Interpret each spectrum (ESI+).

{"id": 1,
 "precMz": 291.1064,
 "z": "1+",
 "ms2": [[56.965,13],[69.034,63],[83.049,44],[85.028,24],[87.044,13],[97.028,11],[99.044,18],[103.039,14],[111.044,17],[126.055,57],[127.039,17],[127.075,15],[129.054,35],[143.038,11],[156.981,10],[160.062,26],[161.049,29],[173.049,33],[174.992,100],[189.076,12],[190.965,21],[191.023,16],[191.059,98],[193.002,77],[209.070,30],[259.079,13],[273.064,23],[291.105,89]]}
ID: Neutral losses: C6H10O5 to 129.054, C6H12O6 to 111.044. Small ions: 160.062 C7H6N5+, 127.075 C7H11O2+, 126.055 C6H8NO2+, 111.044 C6H7O2+, 103.039 C4H7O3+, 99.044 C5H7O2+, 97.028 C5H5O2+, 87.044 C4H7O2+, 85.028 C4H5O2+, 83.049 C5H7O+, 69.034 C4H5O+. No formula scored well. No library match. RT = 0.4 min

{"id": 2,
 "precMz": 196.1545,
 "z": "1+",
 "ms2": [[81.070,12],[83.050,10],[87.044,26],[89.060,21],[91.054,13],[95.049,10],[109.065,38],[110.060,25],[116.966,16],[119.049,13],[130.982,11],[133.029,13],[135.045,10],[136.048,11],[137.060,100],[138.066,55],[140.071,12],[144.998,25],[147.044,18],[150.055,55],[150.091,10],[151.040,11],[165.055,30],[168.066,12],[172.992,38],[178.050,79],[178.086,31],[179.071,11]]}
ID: Composition C8H22NO4+; not identified further. A better scan would help confirm this. Much of the strong signal is not assigned to this ion. RT = 0.4 min

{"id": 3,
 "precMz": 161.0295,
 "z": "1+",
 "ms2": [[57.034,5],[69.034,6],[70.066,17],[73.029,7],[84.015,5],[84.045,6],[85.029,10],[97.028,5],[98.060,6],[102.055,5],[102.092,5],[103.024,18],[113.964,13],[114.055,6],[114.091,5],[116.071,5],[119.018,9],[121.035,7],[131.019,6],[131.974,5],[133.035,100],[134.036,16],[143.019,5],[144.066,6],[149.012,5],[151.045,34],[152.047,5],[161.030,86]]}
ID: Neutral losses: CO to 133.035. No formula scored well. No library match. RT = 0.3 min

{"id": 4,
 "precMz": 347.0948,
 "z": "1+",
 "ms2": [[69.034,1,"C4H5O+"],[81.034,1],[85.029,4,"C4H5O2+"],[96.045,1],[97.028,2,"C5H5O2+"],[103.039,2,"C4H7O3+"],[115.038,1,"C5H7O3+"],[126.055,1],[127.039,2,"C6H7O3+"],[136.062,3],[145.050,1,"C6H9O4+"],[155.068,1,"C6H12NaO3+"],[158.997,1],[159.065,1],[183.113,1],[184.062,1],[184.116,2],[185.092,2],[186.076,3],[188.991,1],[191.039,1],[200.044,1],[231.084,17,"C8H16NaO6+"],[232.087,2],[255.104,1],[315.068,2,"C11H16NaO9+"],[329.084,1,"C12H18NaO9+"],[347.096,100,"precursor"]]}
ID: Best ion formula, uncertain: C12H20NaO10+. Estimated probability 0.63. RT = 0.3 min

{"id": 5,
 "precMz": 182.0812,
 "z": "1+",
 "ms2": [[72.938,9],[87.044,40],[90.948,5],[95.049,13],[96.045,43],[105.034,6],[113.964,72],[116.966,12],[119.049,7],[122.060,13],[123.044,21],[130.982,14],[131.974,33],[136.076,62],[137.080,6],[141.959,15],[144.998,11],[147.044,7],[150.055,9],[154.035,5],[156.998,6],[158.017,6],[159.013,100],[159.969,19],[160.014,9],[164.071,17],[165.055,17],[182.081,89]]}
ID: Best ion formula, uncertain: C9H12NO3+. RT = 0.3 min

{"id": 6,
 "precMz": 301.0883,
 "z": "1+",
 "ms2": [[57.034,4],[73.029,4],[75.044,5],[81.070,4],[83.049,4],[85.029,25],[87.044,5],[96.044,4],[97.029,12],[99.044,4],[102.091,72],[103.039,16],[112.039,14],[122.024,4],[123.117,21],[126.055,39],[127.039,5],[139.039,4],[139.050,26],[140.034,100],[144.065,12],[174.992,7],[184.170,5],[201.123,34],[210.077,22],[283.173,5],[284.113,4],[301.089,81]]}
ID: Best ion formula, uncertain: C11H18NaO8+. A better scan would help confirm this. Much of the strong signal is not assigned to this ion. RT = 0.4 min

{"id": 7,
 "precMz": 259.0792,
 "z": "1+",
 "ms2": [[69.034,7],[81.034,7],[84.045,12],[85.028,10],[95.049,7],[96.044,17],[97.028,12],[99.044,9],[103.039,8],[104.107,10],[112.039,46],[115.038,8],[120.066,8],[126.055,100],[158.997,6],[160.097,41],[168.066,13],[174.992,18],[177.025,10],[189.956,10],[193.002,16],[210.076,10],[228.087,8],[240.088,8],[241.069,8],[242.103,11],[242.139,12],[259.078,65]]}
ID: Best ion formula, uncertain: C9H16NaO7+. Another ion of the same compound would help confirm this. Much of the strong signal is not assigned to this ion. RT = 0.3 min

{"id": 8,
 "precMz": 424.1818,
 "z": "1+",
 "ms2": [[85.029,5,"C4H5O2+"],[121.065,5,"C8H9O+"],[123.045,3],[127.039,2],[131.049,3],[137.060,5,"C8H9O2+"],[145.050,3],[149.060,14,"C9H9O2+"],[155.071,6,"C8H11O3+"],[159.044,5,"C10H7O2+"],[163.039,3],[165.055,2],[167.071,100,"C9H11O3+"],[168.074,10],[177.055,65,"C10H9O3+"],[178.058,7],[180.088,3],[191.072,3],[193.050,2],[197.080,3],[209.081,55,"C11H13O4+"],[210.085,8],[227.092,86,"C11H15O5+"],[228.095,10],[255.050,2],[291.075,3]]}
ID: Tentatively COc1cc(C(O)C(CO)OC2OC(CO)C(O)C(O)C2O)cc(OC)c1O or a related isomer (C17H26O11, [M+NH4]+). Estimated probability 0.51. RT = 0.4 min.
Possible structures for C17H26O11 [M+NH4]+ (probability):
COc1cc(C(O)C(O)CO)cc(OC)c1OC1OC(CO)C(O)C(O)C1O, p=0.15
COc1cc(C(O)C(CO)OC2OC(CO)C(O)C(O)C2O)cc(OC)c1O, p=0.13
COc1cc(C(OC2OC(CO)C(O)C(O)C2O)C(O)CO)cc(OC)c1O, p=0.12
COc1cc(C(O)C(O)COC2OC(CO)C(O)C(O)C2O)cc(OC)c1O, p=0.03
not listed, p=0.57

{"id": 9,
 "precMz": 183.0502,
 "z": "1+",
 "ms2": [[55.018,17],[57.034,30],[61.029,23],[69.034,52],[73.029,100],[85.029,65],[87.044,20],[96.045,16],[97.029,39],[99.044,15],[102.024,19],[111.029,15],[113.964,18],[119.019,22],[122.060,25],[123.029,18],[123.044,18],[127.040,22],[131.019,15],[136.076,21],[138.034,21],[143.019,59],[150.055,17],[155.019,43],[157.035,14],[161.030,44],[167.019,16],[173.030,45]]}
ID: Neutral losses: C2H4 to 155.019, C2H4O2 to 123.029. Small ions: 73.029 C3H5O2+, 61.029 C2H5O2+. No formula scored well. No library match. RT = 0.3 min

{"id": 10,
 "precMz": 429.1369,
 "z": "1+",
 "ms2": [[57.034,1],[85.028,2,"C4H5O2+"],[86.000,1],[97.028,2,"C5H5O2+"],[101.061,1],[103.039,1],[115.039,2,"C5H7O3+"],[136.062,1],[140.070,1],[145.051,1,"C6H9O4+"],[175.060,1,"C7H11O5+"],[177.810,1],[185.042,4,"C6H10NaO5+"],[205.047,11,"C9H10NaO4+"],[206.051,1],[266.076,1],[267.084,19,"C11H16NaO6+"],[267.129,1],[268.088,1],[337.088,1],[429.137,100,"precursor"]]}
ID: Tentatively COc1cc(C(O)C(O)CO)cc(OC)c1OC1OC(CO)C(O)C(O)C1O or a related isomer (C17H26O11, [M+Na]+). Class: Organooxygen compounds. Estimated probability 0.68. RT = 0.4 min.
Possible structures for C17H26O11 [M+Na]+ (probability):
COc1cc(C(O)C(O)CO)cc(OC)c1OC1OC(CO)C(O)C(O)C1O, p=0.68
not listed, p=0.32

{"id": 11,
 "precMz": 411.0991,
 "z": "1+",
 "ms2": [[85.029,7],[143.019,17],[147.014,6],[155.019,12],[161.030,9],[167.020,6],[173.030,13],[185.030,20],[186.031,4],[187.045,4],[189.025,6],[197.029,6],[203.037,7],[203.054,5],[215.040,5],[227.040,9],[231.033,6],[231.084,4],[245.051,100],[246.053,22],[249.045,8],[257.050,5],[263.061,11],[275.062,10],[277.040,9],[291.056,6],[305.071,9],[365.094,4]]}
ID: Small ions: 85.029 C4H5O2+. Formula candidates: C19H20N2NaO5S+ 0.19. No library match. RT = 0.3 min

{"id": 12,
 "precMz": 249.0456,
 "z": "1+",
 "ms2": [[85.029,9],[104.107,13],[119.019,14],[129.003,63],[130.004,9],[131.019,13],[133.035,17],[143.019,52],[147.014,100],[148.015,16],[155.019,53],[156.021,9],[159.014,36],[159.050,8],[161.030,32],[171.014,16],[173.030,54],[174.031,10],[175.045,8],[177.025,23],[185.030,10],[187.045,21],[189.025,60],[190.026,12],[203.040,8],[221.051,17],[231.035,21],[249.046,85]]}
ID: Neutral losses: H2O to 231.035, CO to 221.051, C2H4O2 to 189.025, CH2O2 + H2O to 185.030. No formula scored well. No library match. RT = 0.3 min

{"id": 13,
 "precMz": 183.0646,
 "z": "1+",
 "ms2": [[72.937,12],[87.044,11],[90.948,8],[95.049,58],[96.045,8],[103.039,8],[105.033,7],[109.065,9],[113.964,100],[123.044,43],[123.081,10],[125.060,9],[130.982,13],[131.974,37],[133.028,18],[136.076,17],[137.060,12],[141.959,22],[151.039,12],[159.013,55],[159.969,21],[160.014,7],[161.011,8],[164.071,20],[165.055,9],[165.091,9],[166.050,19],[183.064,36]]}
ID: Composition C9H11O4+; not identified further. A better scan would help confirm this. Much of the strong signal is not assigned to this ion. RT = 0.4 min

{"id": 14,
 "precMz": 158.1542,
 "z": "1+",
 "ms2": [[56.965,1],[57.070,1,"C4H9+"],[58.066,22,"C3H8N+"],[59.069,1],[67.055,1,"C5H7+"],[69.034,1,"C4H5O+"],[73.029,1],[81.070,1,"C6H9+"],[84.045,1],[84.960,1],[85.029,1],[85.065,2,"C5H9O+"],[95.049,1],[97.008,2],[99.044,1],[102.091,4,"C5H12NO+"],[105.003,1],[106.992,2],[112.076,1],[112.967,1],[113.060,1],[123.117,5,"C9H15+"],[125.003,4],[128.951,1],[130.983,1],[140.034,2],[140.143,1],[158.154,100,"precursor"]]}
ID: Tentatively 2,2,6,6-Tetramethyl-4-piperidinol, CC1(C)CC(O)CC(C)(C)N1 (C9H19NO, [M+H]+). Estimated probability 0.58. RT = 0.3 min.
Possible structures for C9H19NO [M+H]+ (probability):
2,2,6,6-Tetramethyl-4-piperidinol, CC1(C)CC(O)CC(C)(C)N1, p=0.58
not listed, p=0.42

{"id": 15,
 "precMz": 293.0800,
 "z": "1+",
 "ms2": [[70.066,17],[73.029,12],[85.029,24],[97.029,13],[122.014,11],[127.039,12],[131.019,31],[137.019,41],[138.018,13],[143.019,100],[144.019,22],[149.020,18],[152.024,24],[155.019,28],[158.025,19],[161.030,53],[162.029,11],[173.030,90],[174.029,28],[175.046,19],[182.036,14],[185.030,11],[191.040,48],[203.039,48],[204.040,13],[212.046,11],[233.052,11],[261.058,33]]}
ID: Small ions: 127.039 C6H7O3+, 97.029 C5H5O2+, 85.029 C4H5O2+, 73.029 C3H5O2+, 70.066 C4H8N+. Commonly read as 70.066 (proline immonium), though other structures fit. No formula scored well. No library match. RT = 0.3 min

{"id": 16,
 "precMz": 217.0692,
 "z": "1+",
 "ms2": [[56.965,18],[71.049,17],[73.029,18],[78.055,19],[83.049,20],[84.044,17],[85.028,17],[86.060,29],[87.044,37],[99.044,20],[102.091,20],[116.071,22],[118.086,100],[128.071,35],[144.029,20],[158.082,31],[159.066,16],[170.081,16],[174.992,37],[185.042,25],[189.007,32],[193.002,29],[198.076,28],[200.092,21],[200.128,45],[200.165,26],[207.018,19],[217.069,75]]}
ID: Best ion formula, uncertain: C7H14NaO6+. A better scan would help confirm this. Much of the strong signal is not assigned to this ion. RT = 0.3 min

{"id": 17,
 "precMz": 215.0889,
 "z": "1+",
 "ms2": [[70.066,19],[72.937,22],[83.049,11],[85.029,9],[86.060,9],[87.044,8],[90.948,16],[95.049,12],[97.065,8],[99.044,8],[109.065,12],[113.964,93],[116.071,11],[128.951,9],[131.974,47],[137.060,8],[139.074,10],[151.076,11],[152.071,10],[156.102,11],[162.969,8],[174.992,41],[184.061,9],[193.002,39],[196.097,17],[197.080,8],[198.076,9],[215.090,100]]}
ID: Small ions: 87.044 C4H7O2+, 86.060 C4H8NO+, 70.066 C4H8N+. Commonly read as 70.066 (proline immonium), though other structures fit. No formula scored well. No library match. RT = 0.4 min

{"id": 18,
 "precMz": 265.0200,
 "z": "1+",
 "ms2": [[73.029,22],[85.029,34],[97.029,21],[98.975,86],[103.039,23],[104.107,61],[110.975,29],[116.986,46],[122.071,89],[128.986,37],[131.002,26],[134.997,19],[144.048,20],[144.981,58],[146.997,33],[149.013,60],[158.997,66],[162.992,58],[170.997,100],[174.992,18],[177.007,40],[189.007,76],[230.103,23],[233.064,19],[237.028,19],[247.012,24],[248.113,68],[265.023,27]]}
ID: Probably not a sample metabolite as such: calcium adduct ion, CaC11H13O3S+. Estimated probability 0.60. RT = 0.3 min

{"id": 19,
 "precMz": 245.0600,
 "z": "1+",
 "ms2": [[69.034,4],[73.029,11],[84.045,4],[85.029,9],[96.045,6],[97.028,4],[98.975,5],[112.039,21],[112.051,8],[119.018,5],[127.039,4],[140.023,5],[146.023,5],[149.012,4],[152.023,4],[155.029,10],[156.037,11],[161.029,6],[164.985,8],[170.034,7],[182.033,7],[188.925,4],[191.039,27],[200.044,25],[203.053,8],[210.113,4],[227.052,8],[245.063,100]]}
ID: Small ions: 112.039 C5H6NO2+, 97.028 C5H5O2+, 96.045 C5H6NO+, 85.029 C4H5O2+, 84.045 C4H6NO+, 73.029 C3H5O2+, 69.034 C4H5O+. No formula scored well. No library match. RT = 0.3 min

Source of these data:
Species: Homo sapiens
MS platform: Q Exactive
Method: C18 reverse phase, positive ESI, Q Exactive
Extract: ethanol-water (9:1)
Time: day 2
Material: arm skin swab
Keywords: SEED, untargeted metabolomics, fecal
